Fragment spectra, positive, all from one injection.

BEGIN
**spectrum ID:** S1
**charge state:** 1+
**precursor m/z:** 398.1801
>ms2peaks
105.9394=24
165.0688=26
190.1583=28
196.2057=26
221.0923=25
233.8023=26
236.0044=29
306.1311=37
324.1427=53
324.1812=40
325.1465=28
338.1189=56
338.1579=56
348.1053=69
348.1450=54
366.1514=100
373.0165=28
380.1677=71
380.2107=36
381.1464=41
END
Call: Ion formula C19H28NO8+; adduct and structure open. This scan alone may not settle the call. Eluted at 283 s.

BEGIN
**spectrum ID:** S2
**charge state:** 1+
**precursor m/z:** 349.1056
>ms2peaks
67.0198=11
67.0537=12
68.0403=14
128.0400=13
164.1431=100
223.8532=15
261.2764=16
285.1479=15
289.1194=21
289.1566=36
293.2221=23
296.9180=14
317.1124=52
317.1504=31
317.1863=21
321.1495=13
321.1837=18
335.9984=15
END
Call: By mass alone: 164.1431 C11H18N+, 67.0537 C5H7+. Eluted at 315 s.

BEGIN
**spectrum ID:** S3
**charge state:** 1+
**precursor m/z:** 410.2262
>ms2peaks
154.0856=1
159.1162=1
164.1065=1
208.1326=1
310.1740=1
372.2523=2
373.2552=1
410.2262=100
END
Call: By mass alone: 164.1065 C10H14NO+, 159.1162 C12H15+, 154.0856 C8H12NO2+. Eluted at 326 s.

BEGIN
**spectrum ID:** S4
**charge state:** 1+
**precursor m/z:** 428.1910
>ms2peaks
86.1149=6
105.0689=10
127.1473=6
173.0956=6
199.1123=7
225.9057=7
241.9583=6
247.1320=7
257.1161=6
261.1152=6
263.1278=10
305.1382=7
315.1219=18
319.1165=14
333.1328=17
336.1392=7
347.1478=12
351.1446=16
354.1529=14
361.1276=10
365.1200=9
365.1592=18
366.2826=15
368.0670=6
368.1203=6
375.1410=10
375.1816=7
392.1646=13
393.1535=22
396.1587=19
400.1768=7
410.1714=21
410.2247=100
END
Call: Likely formula C20H26O9 ([M+NH4]+, ion C20H30NO9+). Eluted at 336 s.

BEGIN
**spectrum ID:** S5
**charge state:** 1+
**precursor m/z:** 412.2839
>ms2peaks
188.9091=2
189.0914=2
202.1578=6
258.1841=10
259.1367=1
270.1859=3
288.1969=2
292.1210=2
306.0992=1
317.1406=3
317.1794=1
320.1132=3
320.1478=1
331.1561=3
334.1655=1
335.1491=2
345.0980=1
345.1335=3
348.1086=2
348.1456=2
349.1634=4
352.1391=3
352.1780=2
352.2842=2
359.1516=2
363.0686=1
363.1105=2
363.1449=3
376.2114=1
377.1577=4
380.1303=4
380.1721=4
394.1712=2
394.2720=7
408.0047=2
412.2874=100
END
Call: Ranked ion formulas (unconfirmed): C26H38NO3+ 0.49. Losses from the precursor: H2O to 394.2720. Eluted at 356 s.

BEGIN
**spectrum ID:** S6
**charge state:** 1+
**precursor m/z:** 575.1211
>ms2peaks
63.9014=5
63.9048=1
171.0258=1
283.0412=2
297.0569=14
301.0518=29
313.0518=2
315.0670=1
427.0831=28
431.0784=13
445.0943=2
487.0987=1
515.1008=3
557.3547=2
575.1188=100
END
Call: Likely formula C21H28O17 ([M+Na]+, ion C21H28NaO17+). Estimated probability 0.85. Eluted at 375 s.
Peak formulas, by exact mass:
m/z 171.0258 C5H8NaO5+
m/z 283.0412 C10H12NaO8+
m/z 297.0569 C11H14NaO8+
m/z 301.0518 C10H14NaO9+
m/z 313.0518 C11H14NaO9+
m/z 427.0831 C16H20NaO12+
m/z 431.0784 C15H20NaO13+
m/z 445.0943 C16H22NaO13+
m/z 515.1008 C21H23O15+
m/z 575.1188 C21H28NaO17+ (precursor)

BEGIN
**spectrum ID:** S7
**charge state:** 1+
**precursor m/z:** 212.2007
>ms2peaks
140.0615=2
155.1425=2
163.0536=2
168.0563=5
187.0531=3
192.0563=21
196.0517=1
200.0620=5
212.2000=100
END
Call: Tentative composition C13H26NO+. The call may need more than this one scan. Eluted at 384 s.

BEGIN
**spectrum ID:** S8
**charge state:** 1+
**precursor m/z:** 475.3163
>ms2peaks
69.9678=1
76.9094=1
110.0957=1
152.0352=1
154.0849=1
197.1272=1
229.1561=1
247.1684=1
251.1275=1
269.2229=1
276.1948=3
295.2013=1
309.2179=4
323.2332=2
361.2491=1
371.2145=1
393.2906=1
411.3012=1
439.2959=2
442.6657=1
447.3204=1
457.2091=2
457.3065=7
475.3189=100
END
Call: Losses from the precursor: CO to 447.3204. By mass alone: 110.0957 C7H12N+. Eluted at 388 s.

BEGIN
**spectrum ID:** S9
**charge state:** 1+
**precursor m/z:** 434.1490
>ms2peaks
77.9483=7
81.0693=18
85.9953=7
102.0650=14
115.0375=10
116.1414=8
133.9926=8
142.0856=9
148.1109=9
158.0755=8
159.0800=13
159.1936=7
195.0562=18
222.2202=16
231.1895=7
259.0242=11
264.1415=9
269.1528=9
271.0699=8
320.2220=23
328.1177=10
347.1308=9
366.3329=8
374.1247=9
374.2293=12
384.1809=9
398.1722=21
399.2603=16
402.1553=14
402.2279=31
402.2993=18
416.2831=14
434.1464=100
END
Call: Losses from the precursor: HCl to 398.1722. By mass alone: 142.0856 C7H12NO2+, 81.0693 C6H9+. Eluted at 403 s.

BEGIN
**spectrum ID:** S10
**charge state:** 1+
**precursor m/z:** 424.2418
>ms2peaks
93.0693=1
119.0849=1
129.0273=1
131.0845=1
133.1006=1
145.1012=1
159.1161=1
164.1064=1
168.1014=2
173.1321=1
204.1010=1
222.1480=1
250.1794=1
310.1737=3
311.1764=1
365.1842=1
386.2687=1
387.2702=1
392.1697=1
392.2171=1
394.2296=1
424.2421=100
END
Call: Losses from the precursor: CH2O to 394.2296. By mass alone: 173.1321 C13H17+, 168.1014 C9H14NO2+, 164.1064 C10H14NO+, 159.1161 C12H15+, 133.1006 C10H13+, 131.0845 C10H11+, 119.0849 C9H11+, 93.0693 C7H9+. Eluted at 405 s.

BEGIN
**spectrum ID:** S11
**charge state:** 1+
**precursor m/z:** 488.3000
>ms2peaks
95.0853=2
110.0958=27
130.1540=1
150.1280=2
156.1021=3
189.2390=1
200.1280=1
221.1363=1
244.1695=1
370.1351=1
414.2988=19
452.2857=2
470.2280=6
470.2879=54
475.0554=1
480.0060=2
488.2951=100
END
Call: Losses from the precursor: H2O to 470.2879, C2H2O3 to 414.2988. By mass alone: 110.0958 C7H12N+. Eluted at 420 s.

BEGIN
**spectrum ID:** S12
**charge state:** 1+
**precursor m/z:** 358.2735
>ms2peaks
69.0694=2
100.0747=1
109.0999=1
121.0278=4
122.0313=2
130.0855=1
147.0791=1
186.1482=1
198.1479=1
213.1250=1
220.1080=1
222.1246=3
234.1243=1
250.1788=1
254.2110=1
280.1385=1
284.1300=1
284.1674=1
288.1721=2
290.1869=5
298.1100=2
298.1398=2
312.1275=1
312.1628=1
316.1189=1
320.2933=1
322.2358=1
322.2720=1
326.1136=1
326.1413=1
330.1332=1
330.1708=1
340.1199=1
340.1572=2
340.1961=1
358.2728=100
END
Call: Tentative composition C23H36NO2+. This scan alone may not settle the call. Eluted at 431 s.

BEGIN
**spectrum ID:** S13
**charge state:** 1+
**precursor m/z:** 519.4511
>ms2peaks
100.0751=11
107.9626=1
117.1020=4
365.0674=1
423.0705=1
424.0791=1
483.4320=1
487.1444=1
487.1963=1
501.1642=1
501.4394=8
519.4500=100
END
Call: Tentative composition C32H59N2O3+. Estimated probability 0.75. Eluted at 468 s.
Peak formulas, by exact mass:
m/z 100.0751 C5H10NO+
m/z 117.1020 C5H13N2O+
m/z 501.4394 C32H57N2O2+
m/z 519.4500 C32H59N2O3+ (precursor)
Candidates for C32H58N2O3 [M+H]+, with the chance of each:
CC(C)CCCC(C)C1CCC2C3CC(C(CCCN)C(N)=O)C4(O)CC(O)CCC4(C)C3CCC12C (0.12)
something else (0.88)

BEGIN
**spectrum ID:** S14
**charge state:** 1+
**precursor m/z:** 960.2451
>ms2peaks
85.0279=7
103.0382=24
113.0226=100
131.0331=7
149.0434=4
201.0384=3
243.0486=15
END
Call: Tentative composition C36H50NO29+. Estimated probability 0.64. Eluted at 479 s.
Peak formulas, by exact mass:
m/z 85.0279 C4H5O2+
m/z 103.0382 C4H7O3+
m/z 113.0226 C5H5O3+
m/z 131.0331 C5H7O4+
m/z 149.0434 C5H9O5+
m/z 243.0486 C10H11O7+
Candidates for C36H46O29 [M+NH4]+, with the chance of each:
COC(=O)CC(OC(=O)CC(OC(=O)CC(O)C(=O)OC(CC(=O)OC(CC(=O)OC)C(=O)OC)C(=O)OC(CC(=O)OC)C(=O)OC)C(=O)OC(CC(=O)OC)C(=O)OC)C(=O)OC (0.30)
something else (0.70)

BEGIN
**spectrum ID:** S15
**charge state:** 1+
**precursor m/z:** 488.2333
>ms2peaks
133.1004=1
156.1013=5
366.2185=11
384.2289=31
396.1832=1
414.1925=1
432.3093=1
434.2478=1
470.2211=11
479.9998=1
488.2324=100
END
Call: Losses from the precursor: H2O to 470.2211. By mass alone: 156.1013 C8H14NO2+. Eluted at 492 s.

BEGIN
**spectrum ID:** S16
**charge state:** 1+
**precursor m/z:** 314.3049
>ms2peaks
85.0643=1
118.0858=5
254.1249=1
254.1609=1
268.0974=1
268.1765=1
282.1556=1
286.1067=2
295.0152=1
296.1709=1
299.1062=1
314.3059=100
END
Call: Tentative composition C19H40NO2+. Eluted at 546 s.

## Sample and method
Source given for the study: environmental samples
Mass spectrometer: LTQ Orbitrap Elite
Preparation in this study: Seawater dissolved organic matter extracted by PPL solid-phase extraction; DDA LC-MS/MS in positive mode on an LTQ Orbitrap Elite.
Sample metadata: method: positive mode DDA LC-MS/MS, LTQ Orbitrap Elite; setting: coastal pier, diel sampling; material: seawater dissolved organic matter; extract: PPL solid-phase extraction
Title: Scripps Diel Pier Study 2022 DOM Positive Mode
